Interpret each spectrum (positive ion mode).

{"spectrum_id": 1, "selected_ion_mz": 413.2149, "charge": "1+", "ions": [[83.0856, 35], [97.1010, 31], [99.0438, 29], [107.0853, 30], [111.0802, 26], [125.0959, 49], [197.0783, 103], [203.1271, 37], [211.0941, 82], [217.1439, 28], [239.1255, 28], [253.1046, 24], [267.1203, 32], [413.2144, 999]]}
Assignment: Likely formula C19H34O8 ([M+Na]+, ion C19H34NaO8+). tR 248 s.
Peaks: 83.0856 C6H11+ | 97.1010 C7H13+ | 99.0438 C5H7O2+ | 107.0853 C8H11+ | 111.0802 C7H11O+ | 125.0959 C8H13O+ | 197.0783 C8H14NaO4+ | 203.1271 C10H19O4+ | 211.0941 C9H16NaO4+ | 217.1439 C11H21O4+ | 239.1255 C11H20NaO4+ | 253.1046 C11H18NaO5+ | 267.1203 C12H20NaO5+ | 413.2144 C19H34NaO8+ (precursor)

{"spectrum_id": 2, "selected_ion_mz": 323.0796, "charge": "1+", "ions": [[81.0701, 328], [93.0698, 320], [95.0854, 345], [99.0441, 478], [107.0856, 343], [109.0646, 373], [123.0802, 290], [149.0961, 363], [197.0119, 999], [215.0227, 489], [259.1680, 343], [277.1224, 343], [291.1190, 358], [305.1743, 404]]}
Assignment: Reads as metal adduct ion. This scan alone may not settle the call. tR 249 s.

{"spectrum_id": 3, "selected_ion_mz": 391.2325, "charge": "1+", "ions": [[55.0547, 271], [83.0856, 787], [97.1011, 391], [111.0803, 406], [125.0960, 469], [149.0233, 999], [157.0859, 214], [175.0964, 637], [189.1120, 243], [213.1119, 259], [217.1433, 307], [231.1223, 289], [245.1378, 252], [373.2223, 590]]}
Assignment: Best ion formula, uncertain: C19H35O8+. tR 249 s.
Peaks: 55.0547 C4H7+ | 83.0856 C6H11+ | 97.1011 C7H13+ | 111.0803 C7H11O+ | 125.0960 C8H13O+ | 149.0233 C8H5O3+ | 157.0859 C8H13O3+ | 175.0964 C8H15O4+ | 189.1120 C9H17O4+ | 213.1119 C11H17O4+ | 217.1433 C11H21O4+ | 231.1223 C11H19O5+ | 245.1378 C12H21O5+ | 373.2223 C19H33O7+

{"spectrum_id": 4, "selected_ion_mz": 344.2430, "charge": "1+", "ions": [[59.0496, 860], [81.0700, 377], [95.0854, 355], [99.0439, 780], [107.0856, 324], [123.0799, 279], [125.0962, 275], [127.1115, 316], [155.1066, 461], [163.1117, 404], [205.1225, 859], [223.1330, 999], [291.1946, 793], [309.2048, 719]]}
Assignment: Likely formula C18H30O5 ([M+NH4]+, ion C18H34NO5+). tR 250 s.
Peaks: 59.0496 C3H7O+ | 81.0700 C6H9+ | 95.0854 C7H11+ | 99.0439 C5H7O2+ | 107.0856 C8H11+ | 123.0799 C8H11O+ | 125.0962 C8H13O+ | 127.1115 C8H15O+ | 155.1066 C9H15O2+ | 163.1117 C11H15O+ | 291.1946 C18H27O3+ | 309.2048 C18H29O4+

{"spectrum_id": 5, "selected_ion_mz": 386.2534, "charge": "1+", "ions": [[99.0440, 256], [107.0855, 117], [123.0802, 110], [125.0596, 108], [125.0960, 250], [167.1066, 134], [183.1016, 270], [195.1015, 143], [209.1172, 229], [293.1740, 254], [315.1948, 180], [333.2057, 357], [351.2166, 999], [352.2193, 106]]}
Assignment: Best ion formula, uncertain: C20H36NO6+. tR 250 s.
Peaks: 99.0440 C5H7O2+ | 107.0855 C8H11+ | 123.0802 C8H11O+ | 125.0596 C7H9O2+ | 125.0960 C8H13O+ | 167.1066 C10H15O2+ | 183.1016 C10H15O3+ | 195.1015 C11H15O3+ | 209.1172 C12H17O3+ | 293.1740 C17H25O4+ | 315.1948 C20H27O3+ | 333.2057 C20H29O4+ | 351.2166 C20H31O5+

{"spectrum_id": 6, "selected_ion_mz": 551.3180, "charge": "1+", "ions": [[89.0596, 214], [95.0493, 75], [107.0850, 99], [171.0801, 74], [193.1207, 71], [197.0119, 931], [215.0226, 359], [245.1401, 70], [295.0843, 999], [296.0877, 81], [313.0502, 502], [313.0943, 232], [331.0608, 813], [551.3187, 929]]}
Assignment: Best ion formula, uncertain: C30H47O9+. This scan alone may not settle the call. Some main peaks are unassigned, so the spectrum may be mixed. tR 250 s.

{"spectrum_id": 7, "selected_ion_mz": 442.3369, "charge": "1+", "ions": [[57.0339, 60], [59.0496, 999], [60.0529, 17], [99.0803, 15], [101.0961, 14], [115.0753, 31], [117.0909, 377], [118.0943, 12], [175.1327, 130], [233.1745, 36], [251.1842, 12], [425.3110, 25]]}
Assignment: Likely PPG (7), CC(O)COC(C)COC(C)COC(C)COC(C)COC(C)COC(C)CO (C21H44O8, [M+NH4]+). Likely class: Organooxygen compounds. tR 251 s.
Candidates for C21H44O8 [M+NH4]+, with the chance of each: 86% PPG (7), CC(O)COC(C)COC(C)COC(C)COC(C)COC(C)COC(C)CO | 3% CC(O)COCC(C)OCC(C)OCC(C)OCC(C)OCC(C)OCC(C)O | 11% other
Peaks: 57.0339 C3H5O+ | 59.0496 C3H7O+ | 117.0909 C6H13O2+ | 175.1327 C9H19O3+

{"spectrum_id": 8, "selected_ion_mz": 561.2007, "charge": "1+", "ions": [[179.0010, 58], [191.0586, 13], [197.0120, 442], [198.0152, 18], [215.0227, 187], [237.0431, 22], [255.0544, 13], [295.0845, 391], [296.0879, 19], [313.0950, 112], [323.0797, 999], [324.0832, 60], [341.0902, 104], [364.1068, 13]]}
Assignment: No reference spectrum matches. Candidate ion formulas, none certain: C26H33N4O8S+ 0.16. tR 253 s.

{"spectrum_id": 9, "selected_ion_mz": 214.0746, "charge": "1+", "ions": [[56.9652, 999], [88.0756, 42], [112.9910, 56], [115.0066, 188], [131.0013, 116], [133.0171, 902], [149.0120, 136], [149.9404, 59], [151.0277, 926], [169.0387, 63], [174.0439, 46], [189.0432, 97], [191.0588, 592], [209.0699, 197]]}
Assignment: Probably not a sample metabolite as such: calcium adduct ion, CaC8H16NO3+. tR 253 s.

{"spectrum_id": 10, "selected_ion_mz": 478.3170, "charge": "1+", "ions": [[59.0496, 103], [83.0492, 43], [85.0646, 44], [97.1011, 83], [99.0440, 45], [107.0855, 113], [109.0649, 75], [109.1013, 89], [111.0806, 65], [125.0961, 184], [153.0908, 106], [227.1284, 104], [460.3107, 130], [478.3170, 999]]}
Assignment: Best ion formula, uncertain: C27H44NO6+. tR 254 s.
Peaks: 59.0496 C3H7O+ | 83.0492 C5H7O+ | 85.0646 C5H9O+ | 97.1011 C7H13+ | 99.0440 C5H7O2+ | 107.0855 C8H11+ | 109.0649 C7H9O+ | 109.1013 C8H13+ | 111.0806 C7H11O+ | 125.0961 C8H13O+ | 153.0908 C9H13O2+ | 227.1284 C12H19O4+ | 478.3170 C27H44NO6+ (precursor)

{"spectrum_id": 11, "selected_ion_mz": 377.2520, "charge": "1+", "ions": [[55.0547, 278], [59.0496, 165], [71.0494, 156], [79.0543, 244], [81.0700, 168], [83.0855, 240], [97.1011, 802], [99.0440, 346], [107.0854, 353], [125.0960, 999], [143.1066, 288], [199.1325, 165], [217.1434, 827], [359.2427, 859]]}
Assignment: Best ion formula, uncertain: C19H37O7+. tR 254 s.
Peaks: 55.0547 C4H7+ | 59.0496 C3H7O+ | 71.0494 C4H7O+ | 79.0543 C6H7+ | 81.0700 C6H9+ | 83.0855 C6H11+ | 97.1011 C7H13+ | 99.0440 C5H7O2+ | 107.0854 C8H11+ | 125.0960 C8H13O+ | 143.1066 C8H15O2+ | 199.1325 C11H19O3+ | 217.1434 C11H21O4+ | 359.2427 C19H35O6+

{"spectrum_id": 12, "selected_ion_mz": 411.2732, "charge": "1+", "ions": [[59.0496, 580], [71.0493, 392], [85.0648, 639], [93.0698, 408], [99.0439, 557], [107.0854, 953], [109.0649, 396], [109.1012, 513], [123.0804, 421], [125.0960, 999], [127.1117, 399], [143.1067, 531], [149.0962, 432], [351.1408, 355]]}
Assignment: Likely formula C23H38O6 ([M+H]+, ion C23H39O6+). tR 255 s.
Peaks: 59.0496 C3H7O+ | 71.0493 C4H7O+ | 85.0648 C5H9O+ | 93.0698 C7H9+ | 99.0439 C5H7O2+ | 107.0854 C8H11+ | 109.0649 C7H9O+ | 109.1012 C8H13+ | 123.0804 C8H11O+ | 125.0960 C8H13O+ | 127.1117 C8H15O+ | 143.1067 C8H15O2+ | 149.0962 C10H13O+

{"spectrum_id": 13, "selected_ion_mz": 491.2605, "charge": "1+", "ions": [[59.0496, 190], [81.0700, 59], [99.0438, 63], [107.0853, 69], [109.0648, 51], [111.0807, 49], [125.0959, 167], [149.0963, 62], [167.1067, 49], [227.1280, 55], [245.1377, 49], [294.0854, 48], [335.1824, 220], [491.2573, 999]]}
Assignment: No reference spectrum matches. Candidate ion formulas, none certain: C22H39N2O10+ 0.15. Small ions: 149.0963 C10H13O+, 111.0807 C7H11O+, 109.0648 C7H9O+, 107.0853 C8H11+, 81.0700 C6H9+, 59.0496 C3H7O+. tR 256 s.

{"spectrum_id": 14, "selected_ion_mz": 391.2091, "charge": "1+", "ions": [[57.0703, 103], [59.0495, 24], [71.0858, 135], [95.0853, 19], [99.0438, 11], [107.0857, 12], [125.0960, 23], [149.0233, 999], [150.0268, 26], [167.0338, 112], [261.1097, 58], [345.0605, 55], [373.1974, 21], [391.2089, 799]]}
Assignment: Likely formula C20H32O6 ([M+Na]+, ion C20H32NaO6+). This scan alone may not settle the call. tR 256 s.
Peaks: 57.0703 C4H9+ | 71.0858 C5H11+ | 149.0233 C8H5O3+ | 167.0338 C8H7O4+ | 261.1097 C13H18NaO4+ | 391.2089 C20H32NaO6+ (precursor)

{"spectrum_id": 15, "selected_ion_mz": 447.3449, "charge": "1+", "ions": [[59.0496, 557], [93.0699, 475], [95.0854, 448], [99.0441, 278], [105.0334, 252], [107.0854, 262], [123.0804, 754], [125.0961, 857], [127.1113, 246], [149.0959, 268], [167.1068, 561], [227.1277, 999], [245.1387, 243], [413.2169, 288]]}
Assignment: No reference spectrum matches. Candidate ion formulas, none certain: C28H47O4+ 0.51. Assuming C28H47O4+: peaks explained: 227.1277 C12H19O4+, 167.1068 C10H15O2+, 149.0959 C10H13O+, 127.1113 C8H15O+, 125.0961 C8H13O+, 123.0804 C8H11O+, 107.0854 C8H11+, 105.0334 C7H5O+, 99.0441 C5H7O2+, 95.0854 C7H11+, 93.0699 C7H9+, 59.0496 C3H7O+. tR 257 s.

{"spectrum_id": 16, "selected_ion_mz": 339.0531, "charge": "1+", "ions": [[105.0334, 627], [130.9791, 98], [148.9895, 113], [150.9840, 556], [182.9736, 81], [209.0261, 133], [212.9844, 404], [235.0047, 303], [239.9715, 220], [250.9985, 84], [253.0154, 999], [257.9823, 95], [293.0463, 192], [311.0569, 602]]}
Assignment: Probably not a sample metabolite as such: iron adduct ion, FeC14H19O6+. tR 258 s.

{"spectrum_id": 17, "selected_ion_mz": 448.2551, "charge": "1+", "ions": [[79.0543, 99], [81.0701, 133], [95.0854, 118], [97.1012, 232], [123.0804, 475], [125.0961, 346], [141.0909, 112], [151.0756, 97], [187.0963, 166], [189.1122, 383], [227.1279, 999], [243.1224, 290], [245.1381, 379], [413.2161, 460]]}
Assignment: Best ion formula, uncertain: C21H38NO9+. tR 259 s.
Peaks: 79.0543 C6H7+ | 81.0701 C6H9+ | 95.0854 C7H11+ | 97.1012 C7H13+ | 123.0804 C8H11O+ | 125.0961 C8H13O+ | 141.0909 C8H13O2+ | 151.0756 C9H11O2+ | 187.0963 C9H15O4+ | 189.1122 C9H17O4+ | 227.1279 C12H19O4+ | 243.1224 C12H19O5+ | 245.1381 C12H21O5+ | 413.2161 C21H33O8+

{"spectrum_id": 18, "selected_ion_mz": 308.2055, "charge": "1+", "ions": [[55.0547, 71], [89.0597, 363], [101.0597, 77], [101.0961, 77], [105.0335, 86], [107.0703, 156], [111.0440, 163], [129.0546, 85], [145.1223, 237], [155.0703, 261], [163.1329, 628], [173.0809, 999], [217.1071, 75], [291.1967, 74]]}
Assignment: Composition C14H30NO6+; not identified further. tR 259 s.
Peaks: 55.0547 C4H7+ | 89.0597 C4H9O2+ | 101.0597 C5H9O2+ | 101.0961 C6H13O+ | 105.0335 C7H5O+ | 107.0703 C4H11O3+ | 111.0440 C6H7O2+ | 129.0546 C6H9O3+ | 145.1223 C8H17O2+ | 155.0703 C8H11O3+ | 163.1329 C8H19O3+

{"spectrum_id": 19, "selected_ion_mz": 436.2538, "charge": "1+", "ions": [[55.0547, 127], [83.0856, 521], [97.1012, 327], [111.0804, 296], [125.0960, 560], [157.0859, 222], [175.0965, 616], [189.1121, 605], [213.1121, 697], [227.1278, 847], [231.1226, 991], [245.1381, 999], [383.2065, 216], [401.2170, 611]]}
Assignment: Best ion formula, uncertain: C20H38NO9+. tR 259 s.
Peaks: 55.0547 C4H7+ | 83.0856 C6H11+ | 97.1012 C7H13+ | 111.0804 C7H11O+ | 125.0960 C8H13O+ | 157.0859 C8H13O3+ | 175.0965 C8H15O4+ | 189.1121 C9H17O4+ | 213.1121 C11H17O4+ | 227.1278 C12H19O4+ | 231.1226 C11H19O5+ | 245.1381 C12H21O5+ | 383.2065 C20H31O7+ | 401.2170 C20H33O8+

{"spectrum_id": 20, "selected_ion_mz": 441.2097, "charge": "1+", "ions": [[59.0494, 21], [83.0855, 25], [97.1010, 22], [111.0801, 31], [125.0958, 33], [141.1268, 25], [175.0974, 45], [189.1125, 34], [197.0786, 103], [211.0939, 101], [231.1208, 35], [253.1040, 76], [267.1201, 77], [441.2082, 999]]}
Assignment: Best ion formula, uncertain: C20H34NaO9+. tR 260 s.
Peaks: 59.0494 C3H7O+ | 83.0855 C6H11+ | 97.1010 C7H13+ | 111.0801 C7H11O+ | 125.0958 C8H13O+ | 141.1268 C9H17O+ | 175.0974 C8H15O4+ | 189.1125 C9H17O4+ | 197.0786 C8H14NaO4+ | 211.0939 C9H16NaO4+ | 231.1208 C9H20NaO5+ | 253.1040 C11H18NaO5+ | 267.1201 C12H20NaO5+ | 441.2082 C20H34NaO9+ (precursor)

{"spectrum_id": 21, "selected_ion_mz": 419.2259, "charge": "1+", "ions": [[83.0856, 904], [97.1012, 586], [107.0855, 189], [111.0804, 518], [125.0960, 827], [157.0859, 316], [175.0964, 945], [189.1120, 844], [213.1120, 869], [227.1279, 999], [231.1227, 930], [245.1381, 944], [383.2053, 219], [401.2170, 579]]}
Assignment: Best ion formula, uncertain: C20H35O9+. tR 260 s.
Peaks: 83.0856 C6H11+ | 97.1012 C7H13+ | 107.0855 C8H11+ | 111.0804 C7H11O+ | 125.0960 C8H13O+ | 157.0859 C8H13O3+ | 175.0964 C8H15O4+ | 189.1120 C9H17O4+ | 213.1120 C11H17O4+ | 227.1279 C12H19O4+ | 231.1227 C11H19O5+ | 245.1381 C12H21O5+ | 383.2053 C20H31O7+ | 401.2170 C20H33O8+

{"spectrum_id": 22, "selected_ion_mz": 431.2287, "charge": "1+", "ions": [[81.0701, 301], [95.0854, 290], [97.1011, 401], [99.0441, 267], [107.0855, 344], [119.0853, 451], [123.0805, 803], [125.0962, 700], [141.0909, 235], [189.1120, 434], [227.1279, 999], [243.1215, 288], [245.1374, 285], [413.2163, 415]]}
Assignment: Best ion formula, uncertain: C21H35O9+. tR 260 s.
Peaks: 81.0701 C6H9+ | 95.0854 C7H11+ | 97.1011 C7H13+ | 99.0441 C5H7O2+ | 107.0855 C8H11+ | 119.0853 C9H11+ | 123.0805 C8H11O+ | 125.0962 C8H13O+ | 141.0909 C8H13O2+ | 189.1120 C9H17O4+ | 227.1279 C12H19O4+ | 243.1215 C12H19O5+ | 245.1374 C12H21O5+ | 413.2163 C21H33O8+

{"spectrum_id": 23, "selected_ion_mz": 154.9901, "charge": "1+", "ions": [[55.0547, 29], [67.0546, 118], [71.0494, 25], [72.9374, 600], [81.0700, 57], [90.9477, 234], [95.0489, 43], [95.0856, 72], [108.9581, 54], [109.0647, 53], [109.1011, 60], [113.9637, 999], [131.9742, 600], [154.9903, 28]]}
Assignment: Reads as inorganic or metal-containing ion. tR 261 s.

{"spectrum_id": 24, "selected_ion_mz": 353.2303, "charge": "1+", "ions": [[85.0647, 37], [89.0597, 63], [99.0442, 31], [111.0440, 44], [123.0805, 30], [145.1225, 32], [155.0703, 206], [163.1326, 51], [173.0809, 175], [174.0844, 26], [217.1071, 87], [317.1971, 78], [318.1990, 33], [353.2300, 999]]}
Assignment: Best ion formula, uncertain: C20H33O5+. The call may need more than this one scan. tR 262 s.
Peaks: 85.0647 C5H9O+ | 99.0442 C5H7O2+ | 111.0440 C6H7O2+ | 123.0805 C8H11O+ | 145.1225 C8H17O2+ | 155.0703 C8H11O3+ | 163.1326 C8H19O3+ | 173.0809 C8H13O4+ | 217.1071 C10H17O5+ | 353.2300 C20H33O5+ (precursor)

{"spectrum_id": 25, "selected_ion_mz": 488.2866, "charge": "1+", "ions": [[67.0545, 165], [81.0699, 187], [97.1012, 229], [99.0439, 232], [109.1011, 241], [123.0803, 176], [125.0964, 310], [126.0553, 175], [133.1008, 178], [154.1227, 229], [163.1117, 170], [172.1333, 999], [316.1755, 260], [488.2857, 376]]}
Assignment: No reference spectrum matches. Candidate ion formulas, none certain: C24H42NO9+ 0.23. Small ions: 172.1333 C9H18NO2+, 163.1117 C11H15O+, 154.1227 C9H16NO+, 133.1008 C10H13+, 126.0553 C6H8NO2+, 125.0964 C8H13O+, 123.0803 C8H11O+, 109.1011 C8H13+, 97.1012 C7H13+, 81.0699 C6H9+, 67.0545 C5H7+. tR 263 s.

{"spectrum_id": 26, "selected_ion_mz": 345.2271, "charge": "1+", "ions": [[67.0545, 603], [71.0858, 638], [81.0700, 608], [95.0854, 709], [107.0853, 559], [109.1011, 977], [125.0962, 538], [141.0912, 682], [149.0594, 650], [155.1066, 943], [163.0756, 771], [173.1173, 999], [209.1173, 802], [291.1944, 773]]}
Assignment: Best ion formula, uncertain: C18H33O6+. This ion alone may not settle the call. tR 264 s.
Peaks: 67.0545 C5H7+ | 71.0858 C5H11+ | 81.0700 C6H9+ | 95.0854 C7H11+ | 107.0853 C8H11+ | 109.1011 C8H13+ | 125.0962 C8H13O+ | 141.0912 C8H13O2+ | 149.0594 C9H9O2+ | 155.1066 C9H15O2+ | 163.0756 C10H11O2+ | 173.1173 C9H17O3+ | 291.1944 C18H27O3+

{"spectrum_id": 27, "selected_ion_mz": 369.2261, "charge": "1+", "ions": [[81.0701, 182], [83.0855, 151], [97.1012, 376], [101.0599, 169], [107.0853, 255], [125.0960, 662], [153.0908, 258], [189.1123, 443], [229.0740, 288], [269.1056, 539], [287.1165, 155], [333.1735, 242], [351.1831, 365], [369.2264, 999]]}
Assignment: Best ion formula, uncertain: C20H33O6+. This ion alone may not settle the call. tR 264 s.
Peaks: 81.0701 C6H9+ | 83.0855 C6H11+ | 97.1012 C7H13+ | 101.0599 C5H9O2+ | 107.0853 C8H11+ | 125.0960 C8H13O+ | 153.0908 C9H13O2+ | 189.1123 C9H17O4+ | 369.2264 C20H33O6+ (precursor)

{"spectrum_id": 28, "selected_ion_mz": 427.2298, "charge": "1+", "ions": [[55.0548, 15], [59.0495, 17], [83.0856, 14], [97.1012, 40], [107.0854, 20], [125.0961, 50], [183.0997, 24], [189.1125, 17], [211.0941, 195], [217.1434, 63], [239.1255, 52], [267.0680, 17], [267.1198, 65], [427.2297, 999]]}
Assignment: Best ion formula, uncertain: C20H36NaO8+. tR 264 s.
Peaks: 55.0548 C4H7+ | 59.0495 C3H7O+ | 83.0856 C6H11+ | 97.1012 C7H13+ | 107.0854 C8H11+ | 125.0961 C8H13O+ | 183.0997 C8H16NaO3+ | 189.1125 C9H17O4+ | 211.0941 C9H16NaO4+ | 217.1434 C11H21O4+ | 239.1255 C11H20NaO4+ | 267.1198 C12H20NaO5+ | 427.2297 C20H36NaO8+ (precursor)

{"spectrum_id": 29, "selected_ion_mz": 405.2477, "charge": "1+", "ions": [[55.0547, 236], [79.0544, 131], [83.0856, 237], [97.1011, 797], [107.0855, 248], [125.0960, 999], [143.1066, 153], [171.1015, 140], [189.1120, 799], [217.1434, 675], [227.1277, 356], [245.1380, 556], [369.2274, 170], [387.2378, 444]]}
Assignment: Best ion formula, uncertain: C20H37O8+. tR 264 s.
Peaks: 55.0547 C4H7+ | 79.0544 C6H7+ | 83.0856 C6H11+ | 97.1011 C7H13+ | 107.0855 C8H11+ | 125.0960 C8H13O+ | 143.1066 C8H15O2+ | 171.1015 C9H15O3+ | 189.1120 C9H17O4+ | 217.1434 C11H21O4+ | 227.1277 C12H19O4+ | 245.1380 C12H21O5+ | 369.2274 C20H33O6+ | 387.2378 C20H35O7+

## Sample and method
MS platform: Q Exactive
Method: C18 RP-UHPLC Q Exactive positive
Run type: blank
Study: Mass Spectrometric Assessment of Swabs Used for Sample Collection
